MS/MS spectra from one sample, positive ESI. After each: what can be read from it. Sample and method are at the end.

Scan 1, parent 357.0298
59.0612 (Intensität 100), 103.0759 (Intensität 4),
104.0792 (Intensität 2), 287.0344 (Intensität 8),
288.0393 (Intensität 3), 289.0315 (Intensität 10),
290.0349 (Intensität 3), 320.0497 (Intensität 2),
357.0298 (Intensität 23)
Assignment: Fragments with one fitting formula: 59.0612 C2H7N2+. Candidate ion formulas, none certain: C7H15N2NaO11P+ (score 0.09, explains 73%). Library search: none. RT 104 s.

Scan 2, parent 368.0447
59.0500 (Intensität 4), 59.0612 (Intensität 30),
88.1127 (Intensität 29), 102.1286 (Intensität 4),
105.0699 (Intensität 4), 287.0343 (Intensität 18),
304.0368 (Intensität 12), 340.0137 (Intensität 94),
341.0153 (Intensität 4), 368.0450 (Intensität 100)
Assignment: Mass differences fit C2H4 to 340.0137. Fragments with one fitting formula: 88.1127 C5H14N+, 59.0612 C2H7N2+. Formula: undetermined. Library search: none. RT 113 s.

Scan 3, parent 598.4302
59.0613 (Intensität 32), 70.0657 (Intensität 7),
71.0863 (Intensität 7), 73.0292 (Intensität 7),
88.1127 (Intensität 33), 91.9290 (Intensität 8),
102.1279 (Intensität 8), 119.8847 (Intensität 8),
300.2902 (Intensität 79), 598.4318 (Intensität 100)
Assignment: Fragments with one fitting formula: 102.1279 C6H16N+, 88.1127 C5H14N+, 73.0292 C3H5O2+, 71.0863 C5H11+, 70.0657 C4H8N+, 59.0613 C2H7N2+. Formula: undetermined. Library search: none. RT 154 s.

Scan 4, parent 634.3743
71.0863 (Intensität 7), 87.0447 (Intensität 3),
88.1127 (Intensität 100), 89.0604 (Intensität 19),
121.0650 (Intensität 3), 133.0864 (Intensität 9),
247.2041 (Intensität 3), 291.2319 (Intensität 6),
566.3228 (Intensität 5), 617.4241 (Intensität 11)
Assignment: Fragments with one fitting formula: 89.0604 C4H9O2+, 88.1127 C5H14N+, 71.0863 C5H11+. Formula: undetermined. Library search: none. RT 183 s.

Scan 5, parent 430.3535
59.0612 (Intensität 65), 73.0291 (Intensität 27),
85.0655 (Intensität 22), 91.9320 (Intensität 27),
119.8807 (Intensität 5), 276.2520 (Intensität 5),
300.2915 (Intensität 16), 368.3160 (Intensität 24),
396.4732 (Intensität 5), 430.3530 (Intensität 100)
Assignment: Fragments with one fitting formula: 73.0291 C3H5O2+, 59.0612 C2H7N2+. Formula: undetermined. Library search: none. RT 205 s.

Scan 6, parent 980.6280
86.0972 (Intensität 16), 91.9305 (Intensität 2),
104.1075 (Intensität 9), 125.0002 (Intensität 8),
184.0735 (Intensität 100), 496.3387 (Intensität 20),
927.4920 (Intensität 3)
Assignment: Fragments with one fitting formula: 104.1075 C5H14NO+, 86.0972 C5H12N+. Formula: undetermined. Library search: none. RT 225 s.

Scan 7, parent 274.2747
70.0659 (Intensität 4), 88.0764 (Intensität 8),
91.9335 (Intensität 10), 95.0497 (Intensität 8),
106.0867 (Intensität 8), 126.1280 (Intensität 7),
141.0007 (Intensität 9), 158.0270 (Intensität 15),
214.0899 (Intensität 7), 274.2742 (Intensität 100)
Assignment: The ion is C16H36NO2+. RT 273 s.

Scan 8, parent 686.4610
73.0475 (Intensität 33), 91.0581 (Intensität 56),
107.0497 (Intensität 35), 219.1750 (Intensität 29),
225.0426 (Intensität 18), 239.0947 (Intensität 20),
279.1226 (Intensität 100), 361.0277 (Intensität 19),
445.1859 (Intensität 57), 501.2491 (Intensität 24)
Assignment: The ion is C40H64NO8+. A better scan would help confirm this. RT 312 s.
Peak formulas, by exact mass: m/z 501.2491 C28H37O8+ (loss of C12H27N) | m/z 445.1859 C24H29O8+ | m/z 279.1226 C15H19O5+ | m/z 219.1750 C15H23O+ | m/z 107.0497 C7H7O+

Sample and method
Sample origin: Homo sapiens
MS platform: Q-Exactive
Preparation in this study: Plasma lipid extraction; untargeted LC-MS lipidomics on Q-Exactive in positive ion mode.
Clinical group: early-stage lung cancer
Material: plasma
Method: positive mode LC-MS, Q-Exactive
Study: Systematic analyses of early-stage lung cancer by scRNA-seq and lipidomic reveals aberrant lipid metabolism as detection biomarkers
